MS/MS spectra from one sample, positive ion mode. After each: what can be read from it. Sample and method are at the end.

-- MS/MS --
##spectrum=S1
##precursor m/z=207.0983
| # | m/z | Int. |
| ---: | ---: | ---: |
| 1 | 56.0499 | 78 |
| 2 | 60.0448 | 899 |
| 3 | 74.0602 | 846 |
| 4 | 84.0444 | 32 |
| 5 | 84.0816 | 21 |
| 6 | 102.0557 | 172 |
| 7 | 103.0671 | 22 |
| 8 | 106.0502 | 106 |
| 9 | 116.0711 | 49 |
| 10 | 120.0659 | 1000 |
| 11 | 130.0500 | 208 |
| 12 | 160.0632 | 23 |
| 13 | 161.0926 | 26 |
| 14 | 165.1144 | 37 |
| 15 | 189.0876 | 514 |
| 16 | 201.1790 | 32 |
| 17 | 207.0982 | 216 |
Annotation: [M+H]+ of C7H14N2O5; probably Serinylthreonine, CC(O)C(NC(=O)C(N)CO)C(=O)O or a near isomer. (p = 0.71). Eluted at 555 s. CE 30.
Ranked candidates for C7H14N2O5 [M+H]+: 0.71 Serinylthreonine, CC(O)C(NC(=O)C(N)CO)C(=O)O; 0.29 not listed
Peak formulas, by exact mass: 56.0499 C3H6N+; 60.0448 C2H6NO+; 74.0602 C3H8NO+; 102.0557 C4H8NO2+; 106.0502 C3H8NO3+; 116.0711 C5H10NO2+; 120.0659 C4H10NO3+; 130.0500 C5H8NO3+; 189.0876 C7H13N2O4+; 207.0982 C7H15N2O5+ precursor

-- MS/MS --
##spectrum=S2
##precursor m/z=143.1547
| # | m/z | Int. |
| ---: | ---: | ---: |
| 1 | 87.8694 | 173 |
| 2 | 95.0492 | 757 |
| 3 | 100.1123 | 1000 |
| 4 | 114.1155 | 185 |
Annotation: Likely formula C8H18N2 ([M+H]+, ion C8H19N2+). (p = 0.88). Eluted at 553 s. CE 30.
Peak formulas, by exact mass: 100.1123 C6H14N+

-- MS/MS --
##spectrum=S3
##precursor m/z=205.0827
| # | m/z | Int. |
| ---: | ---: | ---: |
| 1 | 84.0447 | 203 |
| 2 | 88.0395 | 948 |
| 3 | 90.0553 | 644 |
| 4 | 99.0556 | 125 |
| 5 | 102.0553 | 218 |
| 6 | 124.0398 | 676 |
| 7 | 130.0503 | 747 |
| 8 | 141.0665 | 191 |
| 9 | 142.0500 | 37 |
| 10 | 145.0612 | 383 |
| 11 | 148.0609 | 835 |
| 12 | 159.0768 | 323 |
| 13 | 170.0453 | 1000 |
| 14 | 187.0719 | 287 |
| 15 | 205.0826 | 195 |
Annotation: [M+H]+ of C7H12N2O5; probably glycyl-glutamate, NCC(=O)NC(CCC(=O)O)C(=O)O or a near isomer. (p = 0.73). Eluted at 555 s. CE 30.
Ranked candidates for C7H12N2O5 [M+H]+: 0.73 glycyl-glutamate, NCC(=O)NC(CCC(=O)O)C(=O)O; 0.27 not listed
Peak formulas, by exact mass: 84.0447 C4H6NO+; 88.0395 C3H6NO2+; 90.0553 C3H8NO2+; 99.0556 C4H7N2O+; 102.0553 C4H8NO2+; 124.0398 C6H6NO2+; 130.0503 C5H8NO3+; 141.0665 C6H9N2O2+; 145.0612 C5H9N2O3+; 148.0609 C5H10NO4+; 159.0768 C6H11N2O3+; 170.0453 C7H8NO4+; 187.0719 C7H11N2O4+; 205.0826 C7H13N2O5+ precursor

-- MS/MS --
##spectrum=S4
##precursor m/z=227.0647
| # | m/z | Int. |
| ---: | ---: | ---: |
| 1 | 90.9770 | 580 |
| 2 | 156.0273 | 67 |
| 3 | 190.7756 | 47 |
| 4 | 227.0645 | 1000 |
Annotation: Ion formula C7H12N2NaO5+; adduct and structure open. This ion alone may not settle the call. Eluted at 556 s. CE 30.

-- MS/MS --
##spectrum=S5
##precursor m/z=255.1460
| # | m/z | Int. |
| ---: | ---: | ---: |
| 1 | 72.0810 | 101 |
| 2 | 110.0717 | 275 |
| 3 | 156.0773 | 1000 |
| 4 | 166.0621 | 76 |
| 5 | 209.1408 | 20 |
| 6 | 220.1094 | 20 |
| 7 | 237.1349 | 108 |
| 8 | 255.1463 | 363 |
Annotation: Tentatively valylhistidine, CC(C)C(N)C(=O)NC(Cc1cnc[nH]1)C(=O)O or a related isomer (C11H18N4O3, [M+H]+). (p = 0.67). Eluted at 557 s. CE 30.
Ranked candidates for C11H18N4O3 [M+H]+: 0.67 valylhistidine, CC(C)C(N)C(=O)NC(Cc1cnc[nH]1)C(=O)O; 0.33 not listed
Peak formulas, by exact mass: 72.0810 C4H10N+; 110.0717 C5H8N3+; 156.0773 C6H10N3O2+; 166.0621 C7H8N3O2+; 237.1349 C11H17N4O2+; 255.1463 C11H19N4O3+ precursor

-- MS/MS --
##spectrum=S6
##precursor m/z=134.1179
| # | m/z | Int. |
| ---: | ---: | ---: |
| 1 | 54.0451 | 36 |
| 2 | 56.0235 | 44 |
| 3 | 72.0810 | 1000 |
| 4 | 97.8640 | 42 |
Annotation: Likely formula C6H15NO2 ([M+H]+, ion C6H16NO2+). (p = 0.88). Eluted at 549 s. CE 30.
Ranked candidates for C6H15NO2 [M+H]+: 0.24 2-(2-(Dimethylamino)ethoxy)ethanol, CN(C)CCOCCO; 0.04 2-(3-amino-2-methylpropoxy)ethanol, CC(CN)COCCO; 0.72 not listed
Peak formulas, by exact mass: 72.0810 C4H10N+

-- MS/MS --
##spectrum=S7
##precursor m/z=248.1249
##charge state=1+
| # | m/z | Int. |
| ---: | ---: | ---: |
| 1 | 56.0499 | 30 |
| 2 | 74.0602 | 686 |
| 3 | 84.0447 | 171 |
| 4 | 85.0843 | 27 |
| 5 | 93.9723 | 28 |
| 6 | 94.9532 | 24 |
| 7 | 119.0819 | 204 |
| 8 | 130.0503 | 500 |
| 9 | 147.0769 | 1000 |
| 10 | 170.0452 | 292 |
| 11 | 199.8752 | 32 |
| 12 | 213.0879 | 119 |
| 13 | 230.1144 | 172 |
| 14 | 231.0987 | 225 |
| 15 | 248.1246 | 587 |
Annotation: Tentatively H-thr-gln-oh, CC(O)C(N)C(=O)NC(CCC(N)=O)C(=O)O or a related isomer (C9H17N3O5, [M+H]+). (p = 0.56). Eluted at 558 s. CE 30.
Ranked candidates for C9H17N3O5 [M+H]+: 0.56 H-thr-gln-oh, CC(O)C(N)C(=O)NC(CCC(N)=O)C(=O)O; 0.44 not listed
Peak formulas, by exact mass: 74.0602 C3H8NO+; 84.0447 C4H6NO+; 119.0819 C4H11N2O2+; 130.0503 C5H8NO3+; 147.0769 C5H11N2O3+; 170.0452 C7H8NO4+; 213.0879 C9H13N2O4+; 230.1144 C9H16N3O4+; 231.0987 C9H15N2O5+; 248.1246 C9H18N3O5+ precursor

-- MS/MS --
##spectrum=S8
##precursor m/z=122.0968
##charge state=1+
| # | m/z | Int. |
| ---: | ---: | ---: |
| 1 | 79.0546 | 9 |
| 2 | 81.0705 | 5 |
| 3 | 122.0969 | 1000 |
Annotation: Ion formula C8H12N+; adduct and structure open. A better scan would help confirm this. (p = 0.97). Eluted at 558 s. CE 30.
Peak formulas, by exact mass: 79.0546 C6H7+; 81.0705 C6H9+; 122.0969 C8H12N+ precursor

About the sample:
Sample origin: Homo sapiens
Acquired on: Thermo Q Exactive Plus Orbitrap
Method: HILIC, positive mode
Time: time point 20
Material: jejunum lumen supernatant
This injection: factor: Time point 20
Project: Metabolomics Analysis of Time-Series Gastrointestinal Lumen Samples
